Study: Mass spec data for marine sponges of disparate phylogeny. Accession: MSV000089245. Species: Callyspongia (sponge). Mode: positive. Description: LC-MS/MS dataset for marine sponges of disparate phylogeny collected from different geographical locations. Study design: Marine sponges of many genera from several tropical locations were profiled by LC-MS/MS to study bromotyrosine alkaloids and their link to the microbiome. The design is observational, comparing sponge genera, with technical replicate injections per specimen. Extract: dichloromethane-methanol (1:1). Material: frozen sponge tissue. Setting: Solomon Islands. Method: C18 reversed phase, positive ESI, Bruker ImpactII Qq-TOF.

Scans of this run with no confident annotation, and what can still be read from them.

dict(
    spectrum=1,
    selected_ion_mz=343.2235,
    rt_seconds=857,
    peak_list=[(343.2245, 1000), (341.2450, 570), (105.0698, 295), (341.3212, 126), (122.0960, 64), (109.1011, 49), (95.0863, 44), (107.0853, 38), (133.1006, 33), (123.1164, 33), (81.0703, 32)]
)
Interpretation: Best ion formula, uncertain: C20H32NaO3+.

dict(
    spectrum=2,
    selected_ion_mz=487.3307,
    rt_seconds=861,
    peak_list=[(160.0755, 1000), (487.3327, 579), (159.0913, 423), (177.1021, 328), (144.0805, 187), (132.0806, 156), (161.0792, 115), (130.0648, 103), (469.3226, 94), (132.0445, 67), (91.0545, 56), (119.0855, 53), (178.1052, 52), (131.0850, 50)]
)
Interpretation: A weak lead: FA 22:6 amide of serotonin, C32H42N2O2, [M+H]+. Estimated probability 0.60.
Peak formulas, by exact mass: 91.0545 = C7H7+; 119.0855 = C9H11+; 130.0648 = C9H8N+; 131.0850 = C10H11+; 132.0445 = C8H6NO+; 132.0806 = C9H10N+; 144.0805 = C10H10N+; 159.0913 = C10H11N2+; 160.0755 = C10H10NO+; 177.1021 = C10H13N2O+; 469.3226 = C32H41N2O+ loss of H2O; 487.3327 = precursor

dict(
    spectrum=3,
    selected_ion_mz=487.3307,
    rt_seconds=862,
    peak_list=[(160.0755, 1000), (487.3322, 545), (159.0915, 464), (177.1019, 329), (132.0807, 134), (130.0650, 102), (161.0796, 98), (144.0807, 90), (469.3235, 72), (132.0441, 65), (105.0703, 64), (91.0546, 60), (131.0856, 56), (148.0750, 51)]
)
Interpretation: A weak lead: FA 22:6 amide of serotonin, C32H42N2O2, [M+H]+. Estimated probability 0.60.
Peak formulas, by exact mass: 91.0546 = C7H7+; 105.0703 = C8H9+; 130.0650 = C9H8N+; 131.0856 = C10H11+; 132.0441 = C8H6NO+; 132.0807 = C9H10N+; 144.0807 = C10H10N+; 148.0750 = C9H10NO+; 159.0915 = C10H11N2+; 160.0755 = C10H10NO+; 177.1019 = C10H13N2O+; 487.3322 = precursor

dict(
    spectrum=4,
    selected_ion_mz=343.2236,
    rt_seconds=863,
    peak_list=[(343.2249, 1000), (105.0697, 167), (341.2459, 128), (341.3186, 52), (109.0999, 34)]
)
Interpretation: C20H32NaO3+; most likely C20H32O3 as [M+Na]+. No structure assigned.

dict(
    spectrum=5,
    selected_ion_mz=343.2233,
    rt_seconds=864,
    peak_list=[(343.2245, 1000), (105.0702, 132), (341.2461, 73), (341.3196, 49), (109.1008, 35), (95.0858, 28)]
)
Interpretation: Best ion formula, uncertain: C20H32NaO3+. Estimated probability 0.54.
Peak formulas, by exact mass: 95.0858 = C7H11+; 105.0702 = C8H9+; 109.1008 = C8H13+; 343.2245 = precursor

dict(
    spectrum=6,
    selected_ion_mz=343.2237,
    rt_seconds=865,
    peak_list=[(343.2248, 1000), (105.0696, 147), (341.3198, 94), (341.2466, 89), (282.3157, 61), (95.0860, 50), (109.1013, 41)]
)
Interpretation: Best ion formula, uncertain: C20H32NaO3+.

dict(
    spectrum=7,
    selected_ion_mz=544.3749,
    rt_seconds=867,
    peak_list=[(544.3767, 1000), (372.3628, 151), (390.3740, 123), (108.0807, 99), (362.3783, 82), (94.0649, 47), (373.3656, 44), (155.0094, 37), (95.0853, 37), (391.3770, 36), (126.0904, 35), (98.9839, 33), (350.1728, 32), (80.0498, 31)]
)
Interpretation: A weak lead: LPE O-24:4, C29H54NO6P, [M+H]+. Estimated probability 0.66.
Peak formulas, by exact mass: 80.0498 = C5H6N+; 94.0649 = C6H8N+; 95.0853 = C7H11+; 98.9839 = H4O4P+; 108.0807 = C7H10N+; 126.0904 = C7H12NO+; 155.0094 = C3H8O5P+; 350.1728 = C15H29NO6P+; 362.3783 = C25H48N+; 372.3628 = C26H46N+; 390.3740 = C26H48NO+; 544.3767 = precursor

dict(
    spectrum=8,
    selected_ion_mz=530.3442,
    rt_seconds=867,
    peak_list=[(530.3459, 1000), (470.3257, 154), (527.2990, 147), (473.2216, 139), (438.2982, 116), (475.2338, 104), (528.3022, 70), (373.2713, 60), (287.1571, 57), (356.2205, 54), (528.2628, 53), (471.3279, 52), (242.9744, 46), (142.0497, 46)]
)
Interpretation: Ion formula C29H49NNaO6+; adduct and structure open. This scan alone may not settle the call.
